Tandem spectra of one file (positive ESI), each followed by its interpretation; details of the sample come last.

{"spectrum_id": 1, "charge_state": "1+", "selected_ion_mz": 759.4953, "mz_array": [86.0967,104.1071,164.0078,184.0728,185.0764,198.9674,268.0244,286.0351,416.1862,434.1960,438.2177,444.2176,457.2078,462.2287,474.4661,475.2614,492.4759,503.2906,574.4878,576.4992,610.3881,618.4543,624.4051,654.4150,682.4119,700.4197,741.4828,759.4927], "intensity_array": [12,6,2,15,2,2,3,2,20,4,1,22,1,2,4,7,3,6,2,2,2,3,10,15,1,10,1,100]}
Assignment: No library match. No confident formula. By mass alone: 104.1071 C5H14NO+, 86.0967 C5H12N+. It comes off at 7.8 min. Collision energy 25.

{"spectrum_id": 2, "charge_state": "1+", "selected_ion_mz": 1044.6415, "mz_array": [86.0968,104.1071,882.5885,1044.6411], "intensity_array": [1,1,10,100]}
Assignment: [M+Na]+ of C52H95NO18; a weak lead is CCCCCCCCCC=CCCC=CC(O)C(COC1OC(CO)C(OC2OC(CO)C(OC3OC(CO)C(O)C(O)C3O)C(O)C2O)C(O)C1O)NC(=O)CCCCCCCCCCCCCCC or something close to it. Likely class: Sphingolipids. This ion alone may not settle the call. (p = 0.52). It comes off at 7.8 min. Collision energy 25.
Assigned peaks: 86.0968: C5H12N+; 104.1071: C5H14NO+; 1044.6411: precursor

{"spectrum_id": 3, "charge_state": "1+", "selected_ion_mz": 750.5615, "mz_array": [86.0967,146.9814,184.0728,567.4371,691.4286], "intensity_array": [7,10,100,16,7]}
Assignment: Ion formula C40H81NO9P+; adduct and structure open. Likely class: Glycerophospholipids. (p = 1.00). It comes off at 7.8 min. Collision energy 25.
Assigned peaks: 86.0967: C5H12N+; 184.0728: C5H15NO4P+; 567.4371: C30H64O7P+

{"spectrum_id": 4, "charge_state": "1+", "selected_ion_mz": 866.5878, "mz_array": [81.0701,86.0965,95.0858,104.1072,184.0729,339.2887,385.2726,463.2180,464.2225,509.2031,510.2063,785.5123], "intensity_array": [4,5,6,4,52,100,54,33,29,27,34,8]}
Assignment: A weak lead: PS 42:5, C48H84NO10P, [M+H]+. (p = 0.58). It comes off at 7.8 min. Collision energy 25.
Assigned peaks: 81.0701: C6H9+; 86.0965: C5H12N+; 95.0858: C7H11+; 104.1072: C5H14NO+; 184.0729: C5H15NO4P+; 339.2887: C21H39O3+; 385.2726: C18H42O6P+; 785.5123: C46H74O8P+

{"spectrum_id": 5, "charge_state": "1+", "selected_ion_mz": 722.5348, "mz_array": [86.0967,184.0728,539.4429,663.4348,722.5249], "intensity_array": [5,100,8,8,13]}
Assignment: A weak lead: PC 30:0;O, C38H76NO9P, [M+H]+. (p = 0.73). It comes off at 7.8 min. Collision energy 25.
Assigned peaks: 86.0967: C5H12N+; 184.0728: C5H15NO4P+; 539.4429: C29H64O6P+; 722.5249: precursor

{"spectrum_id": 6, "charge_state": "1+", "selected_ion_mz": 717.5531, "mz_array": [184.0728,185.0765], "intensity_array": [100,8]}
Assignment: Best ion formula, uncertain: C39H78N2O7P+. The spectrum may be mixed. It comes off at 7.8 min. Collision energy 25.
Assigned peaks: 184.0728: C5H15NO4P+

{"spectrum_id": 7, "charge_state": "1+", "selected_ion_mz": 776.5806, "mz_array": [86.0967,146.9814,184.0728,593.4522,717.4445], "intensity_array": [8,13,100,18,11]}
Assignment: A weak lead: PC 34:1;O, C42H82NO9P, [M+H]+. (p = 0.63). It comes off at 7.8 min. Collision energy 25.
Assigned peaks: 86.0967: C5H12N+; 184.0728: C5H15NO4P+

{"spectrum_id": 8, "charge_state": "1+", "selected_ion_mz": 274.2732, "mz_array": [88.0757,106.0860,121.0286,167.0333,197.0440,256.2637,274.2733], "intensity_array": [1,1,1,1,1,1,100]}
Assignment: Ion formula C16H36NO2+; adduct and structure open. It comes off at 7.8 min. Collision energy 25.

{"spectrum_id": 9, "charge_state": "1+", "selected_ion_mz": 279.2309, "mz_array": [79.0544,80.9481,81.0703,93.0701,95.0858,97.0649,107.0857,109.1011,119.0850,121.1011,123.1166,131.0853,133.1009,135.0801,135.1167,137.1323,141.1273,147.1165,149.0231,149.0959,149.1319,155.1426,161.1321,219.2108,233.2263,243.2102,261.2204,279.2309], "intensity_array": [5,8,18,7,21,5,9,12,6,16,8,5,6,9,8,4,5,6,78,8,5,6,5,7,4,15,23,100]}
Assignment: Ion formula C18H31O2+; adduct and structure open. Likely class: Fatty Acyls. (p = 1.00). It comes off at 7.8 min. Collision energy 25.
Assigned peaks: 79.0544: C6H7+; 81.0703: C6H9+; 93.0701: C7H9+; 95.0858: C7H11+; 97.0649: C6H9O+; 107.0857: C8H11+; 109.1011: C8H13+; 119.0850: C9H11+; 121.1011: C9H13+; 123.1166: C9H15+; 131.0853: C10H11+; 133.1009: C10H13+; 135.0801: C9H11O+; 135.1167: C10H15+; 137.1323: C10H17+; 141.1273: C9H17O+; 147.1165: C11H15+; 149.0959: C10H13O+; 149.1319: C11H17+; 155.1426: C10H19O+; 161.1321: C12H17+; 219.2108: C16H27+; 233.2263: C17H29+; 243.2102: C18H27+; 279.2309: precursor

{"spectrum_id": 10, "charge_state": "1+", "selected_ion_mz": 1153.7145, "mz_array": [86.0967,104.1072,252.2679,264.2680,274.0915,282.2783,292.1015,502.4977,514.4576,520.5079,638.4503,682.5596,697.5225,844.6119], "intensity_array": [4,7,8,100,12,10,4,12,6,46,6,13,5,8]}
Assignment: [M+H]+ of C57H104N2O21; a weak lead is GM3 d18:1/16:0, CCCCCCCCCCCCCC=CC(O)C(COC1OC(CO)C(OC2OC(CO)C(O)C(OC3(C(=O)O)CC(O)C(NC(C)=O)C(C(O)C(O)CO)O3)C2O)C(O)C1O)NC(=O)CCCCCCCCCCCCCCC or something close to it. Likely class: Sphingolipids. (p = 0.57). It comes off at 7.8 min. Collision energy 25.
Assigned peaks: 86.0967: C5H12N+; 104.1072: C5H14NO+; 252.2679: C17H34N+; 264.2680: C18H34N+; 274.0915: C11H16NO7+; 502.4977: C34H64NO+; 697.5225: C35H73N2O11+
Structure candidates for C57H104N2O21 [M+H]+, most likely first: GM3 d18:1/16:0, CCCCCCCCCCCCCC=CC(O)C(COC1OC(CO)C(OC2OC(CO)C(O)C(OC3(C(=O)O)CC(O)C(NC(C)=O)C(C(O)C(O)CO)O3)C2O)C(O)C1O)NC(=O)CCCCCCCCCCCCCCC, p=0.57; not listed, p=0.43

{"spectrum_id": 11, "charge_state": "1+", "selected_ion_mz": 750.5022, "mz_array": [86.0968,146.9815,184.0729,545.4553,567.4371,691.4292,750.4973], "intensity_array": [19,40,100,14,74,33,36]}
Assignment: Best ion formula, uncertain: C40H74NNaO8P+. Likely class: Glycerophospholipids. (p = 0.79). It comes off at 7.8 min. Collision energy 25.
Assigned peaks: 86.0968: C5H12N+; 146.9815: C2H5NaO4P+; 691.4292: C37H65NaO8P+; 750.4973: precursor

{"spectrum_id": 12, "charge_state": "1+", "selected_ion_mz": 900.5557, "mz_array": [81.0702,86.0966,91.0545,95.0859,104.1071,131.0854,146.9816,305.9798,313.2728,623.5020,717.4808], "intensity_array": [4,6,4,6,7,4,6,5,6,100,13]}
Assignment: A weak lead: PI 38:6, C47H79O13P, [M+NH4]+. This ion alone may not settle the call. (p = 0.67). It comes off at 7.9 min. Collision energy 25.
Assigned peaks: 81.0702: C6H9+; 91.0545: C7H7+; 95.0859: C7H11+; 131.0854: C10H11+

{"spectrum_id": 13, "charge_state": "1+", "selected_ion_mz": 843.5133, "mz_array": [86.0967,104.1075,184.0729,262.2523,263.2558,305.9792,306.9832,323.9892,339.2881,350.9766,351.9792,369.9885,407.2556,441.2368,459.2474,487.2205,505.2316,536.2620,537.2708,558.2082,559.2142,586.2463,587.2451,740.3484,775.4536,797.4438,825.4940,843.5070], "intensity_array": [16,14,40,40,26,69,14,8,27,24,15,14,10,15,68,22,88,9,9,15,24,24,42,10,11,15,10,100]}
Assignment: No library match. No confident formula. Losses from the precursor: C5H8 to 775.4536. By mass alone: 104.1075 C5H14NO+, 86.0967 C5H12N+. It comes off at 7.9 min. Collision energy 25.

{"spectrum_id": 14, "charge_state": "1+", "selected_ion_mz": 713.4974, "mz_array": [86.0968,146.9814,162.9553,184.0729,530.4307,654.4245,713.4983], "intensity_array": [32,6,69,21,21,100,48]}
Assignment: Probably SM 32:1;O2, C37H75N2O6P, as [M+K]+. This ion alone may not settle the call. (p = 0.89). It comes off at 7.9 min. Collision energy 25.
Assigned peaks: 86.0968: C5H12N+; 162.9553: C2H5KO4P+; 654.4245: C34H66KNO6P+; 713.4983: precursor

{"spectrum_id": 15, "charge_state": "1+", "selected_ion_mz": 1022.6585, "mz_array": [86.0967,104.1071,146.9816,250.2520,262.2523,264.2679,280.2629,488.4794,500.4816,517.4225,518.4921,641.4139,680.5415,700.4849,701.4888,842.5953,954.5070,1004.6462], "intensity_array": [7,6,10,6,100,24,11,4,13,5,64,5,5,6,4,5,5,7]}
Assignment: Ion C52H96NO18+, likely [M+H]+ of C52H95NO18; structure open. Likely class: Sphingolipids. (p = 0.93). It comes off at 7.9 min. Collision energy 25.
Assigned peaks: 86.0967: C5H12N+; 104.1071: C5H14NO+; 262.2523: C18H32N+; 264.2679: C18H34N+; 280.2629: C18H34NO+; 500.4816: C34H62NO+; 518.4921: C34H64NO2+; 700.4849: C34H70NO13+
Structure candidates for C52H95NO18 [M+H]+, most likely first: CCCCCCCCCC=CCCC=CC(O)C(COC1OC(CO)C(OC2OC(CO)C(OC3OC(CO)C(O)C(O)C3O)C(O)C2O)C(O)C1O)NC(=O)CCCCCCCCCCCCCCC, p=0.10; not listed, p=0.90

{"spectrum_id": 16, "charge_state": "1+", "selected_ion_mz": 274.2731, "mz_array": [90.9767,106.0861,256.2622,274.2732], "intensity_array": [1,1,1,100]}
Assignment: Best ion formula, uncertain: C16H36NO2+. It comes off at 7.9 min. Collision energy 25.

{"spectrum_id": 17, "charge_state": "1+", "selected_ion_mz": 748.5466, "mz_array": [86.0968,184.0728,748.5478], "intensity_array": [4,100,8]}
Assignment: Ion C40H79NO9P+, likely [M+H]+ of C40H78NO9P; structure open. Likely class: Glycerophospholipids. (p = 0.78). It comes off at 7.9 min. Collision energy 25.
Assigned peaks: 86.0968: C5H12N+; 184.0728: C5H15NO4P+; 748.5478: precursor

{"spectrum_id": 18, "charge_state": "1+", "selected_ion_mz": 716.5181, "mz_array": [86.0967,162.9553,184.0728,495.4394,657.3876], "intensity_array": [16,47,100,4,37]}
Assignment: Best ion formula, uncertain: C39H75NO8P+. The spectrum may be mixed. It comes off at 8.0 min. Collision energy 25.
Assigned peaks: 86.0967: C5H12N+; 184.0728: C5H15NO4P+

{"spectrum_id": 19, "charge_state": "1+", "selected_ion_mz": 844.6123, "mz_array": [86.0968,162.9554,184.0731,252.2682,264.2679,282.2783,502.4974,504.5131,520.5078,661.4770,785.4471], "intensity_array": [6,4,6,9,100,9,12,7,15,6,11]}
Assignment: Probably Hex2Cer 34:1;O2, C46H87NO13, as [M+H-H2O]+. (p = 0.75). It comes off at 8.0 min. Collision energy 25.
Assigned peaks: 86.0968: C5H12N+; 252.2682: C17H34N+; 264.2679: C18H34N+; 502.4974: C34H64NO+; 504.5131: C34H66NO+; 520.5078: C34H66NO2+

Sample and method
Organism or sample type: Homo sapiens
Instrument: ABI Sciex 6600 TripleTOF
Run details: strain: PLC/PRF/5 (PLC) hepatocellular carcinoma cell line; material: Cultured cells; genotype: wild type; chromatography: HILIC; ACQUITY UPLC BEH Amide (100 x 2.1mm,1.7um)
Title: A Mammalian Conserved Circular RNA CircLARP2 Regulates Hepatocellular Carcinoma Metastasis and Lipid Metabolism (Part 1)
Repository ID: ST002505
